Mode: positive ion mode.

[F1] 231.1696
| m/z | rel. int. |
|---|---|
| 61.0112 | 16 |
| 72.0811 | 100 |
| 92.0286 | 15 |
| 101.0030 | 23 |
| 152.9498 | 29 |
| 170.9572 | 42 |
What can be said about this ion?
Composition C11H23N2O3+; not identified further. This scan alone may not settle the call. Much of the strong signal is not assigned to this ion.

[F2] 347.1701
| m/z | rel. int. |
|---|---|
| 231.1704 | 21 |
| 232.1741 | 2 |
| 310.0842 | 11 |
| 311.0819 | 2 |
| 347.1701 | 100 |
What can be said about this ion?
Tentative composition C16H27O8+. This scan alone may not settle the call.

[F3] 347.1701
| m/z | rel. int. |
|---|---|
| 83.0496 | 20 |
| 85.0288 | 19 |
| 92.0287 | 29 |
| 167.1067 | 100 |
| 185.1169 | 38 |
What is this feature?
Tentative composition C16H27O8+.
Structure candidates for C16H26O8 [M+H]+, most likely first: nepetaside, CC1COC(=O)C2C(C)C(OC3OC(CO)C(O)C(O)C3O)CC12, p=37%; Picrocrocinic acid, CC1=C(C(=O)O)C(C)(C)CC(OC2OC(CO)C(O)C(O)C2O)C1, p=7%; dimethyl 2-(2,4-diacetyloxybutyl)-2,3-dimethylbutanedioate, COC(=O)C(C)C(C)(CC(CCOC(C)=O)OC(C)=O)C(=O)OC, p=3%; something else, p=53%
Assigned peaks: 185.1169: C10H17O3+ (loss of C6H10O5); 167.1067: C10H15O2+ (loss of C6H12O6); 85.0288: C4H5O2+; 83.0496: C5H7O+

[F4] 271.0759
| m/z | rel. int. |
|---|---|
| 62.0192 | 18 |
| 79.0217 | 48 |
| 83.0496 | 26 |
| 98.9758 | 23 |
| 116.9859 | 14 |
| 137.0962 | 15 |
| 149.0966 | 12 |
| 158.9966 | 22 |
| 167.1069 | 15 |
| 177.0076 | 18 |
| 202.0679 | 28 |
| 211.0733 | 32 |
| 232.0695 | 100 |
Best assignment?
Small ions: 167.1069 C10H15O2+, 149.0966 C10H13O+, 137.0962 C9H13O+, 83.0496 C5H7O+. Formula: undetermined. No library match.

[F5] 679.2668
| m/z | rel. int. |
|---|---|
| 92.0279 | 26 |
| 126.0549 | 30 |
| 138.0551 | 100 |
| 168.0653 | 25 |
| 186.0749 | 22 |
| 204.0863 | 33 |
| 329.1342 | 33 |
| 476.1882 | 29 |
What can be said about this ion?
Likely (NAG)(anNAM)-Ae, CC(=O)NC1C(OC2C3COC(O3)C(NC(C)=O)C2OC(C)C(=O)NC(C)C(=O)NC(CCC(=O)O)C(=O)O)OC(CO)C(O)C1O or a close isomer (C27H42N4O16, [M+H]+). Class: Carboxylic acids and derivatives.
Structure candidates, most likely first: (NAG)(anNAM)-Ae, CC(=O)NC1C(OC2C3COC(O3)C(NC(C)=O)C2OC(C)C(=O)NC(C)C(=O)NC(CCC(=O)O)C(=O)O)OC(CO)C(O)C1O as [M+H]+, p=49%; (NAG)(NAM)-Ae, CC(=O)NC1C(OC2C(CO)OC(O)C(NC(C)=O)C2OC(C)C(=O)NC(C)C(=O)NC(CCC(=O)O)C(=O)O)OC(CO)C(O)C1O as [M+H-H2O]+, p=4%; something else, p=47%
Assigned peaks: 476.1882: C19H30N3O11+; 329.1342: C14H21N2O7+; 204.0863: C8H14NO5+; 186.0749: C6H10N4O3+•; 168.0653: C8H10NO3+; 138.0551: C7H8NO2+; 126.0549: C6H8NO2+

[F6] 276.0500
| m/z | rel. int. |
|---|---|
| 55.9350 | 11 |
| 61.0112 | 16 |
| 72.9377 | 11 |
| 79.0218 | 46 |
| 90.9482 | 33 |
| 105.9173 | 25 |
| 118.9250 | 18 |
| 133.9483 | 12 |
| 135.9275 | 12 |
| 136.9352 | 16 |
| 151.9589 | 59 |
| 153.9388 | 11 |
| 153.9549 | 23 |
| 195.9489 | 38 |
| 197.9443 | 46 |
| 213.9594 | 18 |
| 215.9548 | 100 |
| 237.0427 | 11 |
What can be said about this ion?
Likely inorganic or metal-containing ion.

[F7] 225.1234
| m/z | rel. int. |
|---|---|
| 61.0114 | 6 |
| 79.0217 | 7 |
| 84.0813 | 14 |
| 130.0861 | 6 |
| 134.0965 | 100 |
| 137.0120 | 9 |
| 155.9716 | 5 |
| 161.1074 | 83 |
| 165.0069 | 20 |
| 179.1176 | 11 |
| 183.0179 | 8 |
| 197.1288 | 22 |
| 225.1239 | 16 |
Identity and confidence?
[M+H]+ of C11H16N2O3; best candidate, uncertain: 2-amino-6-(2-formylpyrrol-1-yl)hexanoic acid, NC(CCCCn1cccc1C=O)C(=O)O.
Structure candidates for C11H16N2O3 [M+H]+, most likely first: 2-amino-6-(2-formylpyrrol-1-yl)hexanoic acid, NC(CCCCn1cccc1C=O)C(=O)O, p=52%; something else, p=48%
Assigned peaks: 225.1239: C11H17N2O3+ precursor; 197.1288: C10H17N2O2+ (loss of CO); 179.1176: C10H15N2O+ (loss of CH2O2); 161.1074: C10H13N2+ (loss of CH2O2 + H2O); 134.0965: C9H12N+ (loss of C2H5NO3); 130.0861: C6H12NO2+ (loss of C5H5NO); 84.0813: C5H10N+ (loss of C6H7NO3)

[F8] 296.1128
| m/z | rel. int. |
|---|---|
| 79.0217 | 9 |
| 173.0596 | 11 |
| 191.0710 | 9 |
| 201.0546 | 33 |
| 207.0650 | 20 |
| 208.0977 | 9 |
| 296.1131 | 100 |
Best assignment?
Tentative composition C14H18NO6+.
Assigned peaks: 296.1131: C14H18NO6+ precursor; 208.0977: C11H14NO3+ (loss of C3H4O3); 207.0650: C11H11O4+ (loss of C3H7NO2); 201.0546: C12H9O3+ (loss of C2H9NO3); 191.0710: C11H11O3+ (loss of C3H7NO3); 173.0596: C11H9O2+ (loss of C3H9NO4)

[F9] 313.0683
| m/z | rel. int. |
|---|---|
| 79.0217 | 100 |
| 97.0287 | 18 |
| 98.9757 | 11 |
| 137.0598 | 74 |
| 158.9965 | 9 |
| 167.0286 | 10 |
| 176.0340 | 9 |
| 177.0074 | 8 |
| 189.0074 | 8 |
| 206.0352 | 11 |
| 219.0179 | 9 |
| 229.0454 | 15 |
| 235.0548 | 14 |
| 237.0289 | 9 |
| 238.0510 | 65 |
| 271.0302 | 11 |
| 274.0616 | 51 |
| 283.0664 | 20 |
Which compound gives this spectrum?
Small ions: 137.0598 C8H9O2+, 97.0287 C5H5O2+. Formula: undetermined. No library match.

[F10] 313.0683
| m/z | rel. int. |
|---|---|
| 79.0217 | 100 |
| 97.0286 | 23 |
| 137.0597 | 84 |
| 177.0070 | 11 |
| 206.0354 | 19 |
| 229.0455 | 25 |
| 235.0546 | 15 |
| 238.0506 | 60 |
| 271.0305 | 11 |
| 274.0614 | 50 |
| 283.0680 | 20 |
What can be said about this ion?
Small ions: 137.0597 C8H9O2+, 97.0286 C5H5O2+. Formula: undetermined. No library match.

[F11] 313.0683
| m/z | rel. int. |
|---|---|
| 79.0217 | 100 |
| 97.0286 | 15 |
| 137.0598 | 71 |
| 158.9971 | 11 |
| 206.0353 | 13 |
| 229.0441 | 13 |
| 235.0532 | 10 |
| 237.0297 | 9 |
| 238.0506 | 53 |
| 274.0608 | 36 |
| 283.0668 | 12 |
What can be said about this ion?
Small ions: 137.0598 C8H9O2+, 97.0286 C5H5O2+. Formula: undetermined. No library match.

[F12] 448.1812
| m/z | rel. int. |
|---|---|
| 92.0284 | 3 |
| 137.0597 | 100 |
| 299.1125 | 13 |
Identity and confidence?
Tentatively Bungeiside C, CC(=O)c1ccc(OC2OC(COC3OCC(O)C(O)C3O)C(O)C(O)C2O)cc1 or a related isomer (C19H26O11, [M+NH4]+).
Structure candidates for C19H26O11 [M+NH4]+, most likely first: Bungeiside C, CC(=O)c1ccc(OC2OC(COC3OCC(O)C(O)C3O)C(O)C(O)C2O)cc1, p=22%; CC(=O)c1ccc(OC2OC(COC3OCC(O)(CO)C3O)C(O)C(O)C2O)cc1, p=11%; something else, p=67%
Assigned peaks: 299.1125: C14H19O7+ (loss of C5H11NO4); 137.0597: C8H9O2+

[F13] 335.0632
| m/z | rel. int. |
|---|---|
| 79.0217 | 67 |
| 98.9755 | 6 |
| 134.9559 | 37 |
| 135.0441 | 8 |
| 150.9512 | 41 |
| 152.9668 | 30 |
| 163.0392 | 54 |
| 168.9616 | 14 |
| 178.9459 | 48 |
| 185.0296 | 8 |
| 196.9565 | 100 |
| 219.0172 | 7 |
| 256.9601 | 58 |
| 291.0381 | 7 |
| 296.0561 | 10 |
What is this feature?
Likely inorganic or metal-containing ion.

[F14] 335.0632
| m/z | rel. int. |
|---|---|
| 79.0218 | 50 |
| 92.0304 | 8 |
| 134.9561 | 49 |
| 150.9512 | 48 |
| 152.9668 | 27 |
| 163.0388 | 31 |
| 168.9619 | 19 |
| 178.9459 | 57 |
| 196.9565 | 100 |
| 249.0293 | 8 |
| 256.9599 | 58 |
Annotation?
Likely inorganic or metal-containing ion.

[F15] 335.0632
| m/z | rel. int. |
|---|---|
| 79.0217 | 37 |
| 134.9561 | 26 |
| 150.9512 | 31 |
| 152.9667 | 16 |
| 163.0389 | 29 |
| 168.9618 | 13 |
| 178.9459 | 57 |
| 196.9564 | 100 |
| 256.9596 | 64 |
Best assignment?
Likely inorganic or metal-containing ion.

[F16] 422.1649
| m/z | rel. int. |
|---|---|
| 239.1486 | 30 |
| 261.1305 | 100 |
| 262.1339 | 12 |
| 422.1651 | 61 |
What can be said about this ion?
Composition C17H28NO11+; not identified further. This scan alone may not settle the call.

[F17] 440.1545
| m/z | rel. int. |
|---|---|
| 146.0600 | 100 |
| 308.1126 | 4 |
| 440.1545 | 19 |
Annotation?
Tentative composition C20H26NO10+.
Assigned peaks: 440.1545: C20H26NO10+ precursor; 308.1126: C15H18NO6+ (loss of C5H8O4); 146.0600: C9H8NO+

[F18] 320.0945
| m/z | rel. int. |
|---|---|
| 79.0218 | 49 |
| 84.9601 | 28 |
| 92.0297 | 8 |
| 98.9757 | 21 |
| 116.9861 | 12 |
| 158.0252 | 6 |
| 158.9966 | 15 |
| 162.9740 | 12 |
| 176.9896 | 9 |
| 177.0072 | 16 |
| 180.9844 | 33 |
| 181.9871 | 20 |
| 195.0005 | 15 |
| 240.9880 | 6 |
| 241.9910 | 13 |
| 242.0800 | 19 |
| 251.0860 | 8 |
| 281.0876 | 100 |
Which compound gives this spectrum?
Formula: undetermined. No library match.

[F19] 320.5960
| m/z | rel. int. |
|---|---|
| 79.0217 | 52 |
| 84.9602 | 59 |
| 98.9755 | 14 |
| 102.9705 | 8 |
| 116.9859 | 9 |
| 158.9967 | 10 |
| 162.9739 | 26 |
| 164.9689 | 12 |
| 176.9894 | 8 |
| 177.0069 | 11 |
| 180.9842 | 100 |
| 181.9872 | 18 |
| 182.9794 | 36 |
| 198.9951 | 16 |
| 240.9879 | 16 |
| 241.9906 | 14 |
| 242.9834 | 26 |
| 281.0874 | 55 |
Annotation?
Likely inorganic or metal-containing ion.

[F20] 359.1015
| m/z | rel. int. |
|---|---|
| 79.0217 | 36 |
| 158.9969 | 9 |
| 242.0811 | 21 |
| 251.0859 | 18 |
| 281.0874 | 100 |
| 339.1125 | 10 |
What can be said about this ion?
Formula candidates: C13H19N4O6S+, score 0.10. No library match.

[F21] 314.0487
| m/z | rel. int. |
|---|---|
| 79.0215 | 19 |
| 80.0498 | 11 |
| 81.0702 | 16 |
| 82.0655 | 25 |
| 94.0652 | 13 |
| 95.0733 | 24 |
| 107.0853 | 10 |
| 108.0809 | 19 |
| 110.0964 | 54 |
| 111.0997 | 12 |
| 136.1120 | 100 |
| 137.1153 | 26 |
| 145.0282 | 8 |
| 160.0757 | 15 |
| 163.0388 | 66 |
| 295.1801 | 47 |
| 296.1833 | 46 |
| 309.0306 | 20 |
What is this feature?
Small ions: 110.0964 C7H12N+, 108.0809 C7H10N+, 107.0853 C8H11+, 94.0652 C6H8N+, 82.0655 C5H8N+, 81.0702 C6H9+, 80.0498 C5H6N+. Formula: undetermined. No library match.

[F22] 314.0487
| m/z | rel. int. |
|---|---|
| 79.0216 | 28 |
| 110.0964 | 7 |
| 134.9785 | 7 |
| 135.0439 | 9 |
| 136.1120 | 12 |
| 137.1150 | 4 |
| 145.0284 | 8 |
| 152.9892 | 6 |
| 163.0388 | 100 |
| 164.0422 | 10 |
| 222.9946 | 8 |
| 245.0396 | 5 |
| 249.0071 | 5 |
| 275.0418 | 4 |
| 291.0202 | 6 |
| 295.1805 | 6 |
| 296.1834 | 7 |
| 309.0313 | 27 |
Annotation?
Small ions: 110.0964 C7H12N+. Formula: undetermined. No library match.

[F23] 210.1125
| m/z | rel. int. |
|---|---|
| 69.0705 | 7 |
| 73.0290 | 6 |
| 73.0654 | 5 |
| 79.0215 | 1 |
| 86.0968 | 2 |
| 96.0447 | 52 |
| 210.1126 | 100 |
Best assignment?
Tentative composition C11H16NO3+.
Structure candidates for C11H15NO3 [M+H]+, most likely first: 6-(4-oxo-1-pyridinyl)hexanoic acid, O=C(O)CCCCCn1ccc(=O)cc1, p=11%; 6-pyridin-3-yloxyhexanoic acid, O=C(O)CCCCCOc1cccnc1, p=5%; something else, p=84%
Assigned peaks: 210.1126: C11H16NO3+ precursor; 96.0447: C5H6NO+ (loss of C6H10O2); 73.0654: C4H9O+ (loss of C7H7NO2); 73.0290: C3H5O2+ (loss of C8H11NO); 69.0705: C5H9+ (loss of C6H7NO3)

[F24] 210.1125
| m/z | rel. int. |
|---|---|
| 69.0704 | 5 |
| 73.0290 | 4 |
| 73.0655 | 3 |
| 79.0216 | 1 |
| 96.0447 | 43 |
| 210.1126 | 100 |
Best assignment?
Tentative composition C11H16NO3+.
Structure candidates for C11H15NO3 [M+H]+, most likely first: 6-(4-oxo-1-pyridinyl)hexanoic acid, O=C(O)CCCCCn1ccc(=O)cc1, p=11%; 6-pyridin-3-yloxyhexanoic acid, O=C(O)CCCCCOc1cccnc1, p=5%; something else, p=84%
Assigned peaks: 210.1126: C11H16NO3+ precursor; 96.0447: C5H6NO+ (loss of C6H10O2); 73.0655: C4H9O+ (loss of C7H7NO2); 73.0290: C3H5O2+ (loss of C8H11NO); 69.0704: C5H9+ (loss of C6H7NO3)

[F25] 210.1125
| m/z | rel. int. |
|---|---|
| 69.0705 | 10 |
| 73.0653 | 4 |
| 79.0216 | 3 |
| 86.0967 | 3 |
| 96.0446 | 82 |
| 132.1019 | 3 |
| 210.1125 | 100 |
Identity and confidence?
Tentative composition C11H16NO3+.
Structure candidates for C11H15NO3 [M+H]+, most likely first: 6-(4-oxo-1-pyridinyl)hexanoic acid, O=C(O)CCCCCn1ccc(=O)cc1, p=11%; 6-pyridin-3-yloxyhexanoic acid, O=C(O)CCCCCOc1cccnc1, p=5%; something else, p=84%
Assigned peaks: 210.1125: C11H16NO3+ precursor; 96.0446: C5H6NO+ (loss of C6H10O2); 73.0653: C4H9O+ (loss of C7H7NO2); 69.0705: C5H9+ (loss of C6H7NO3)
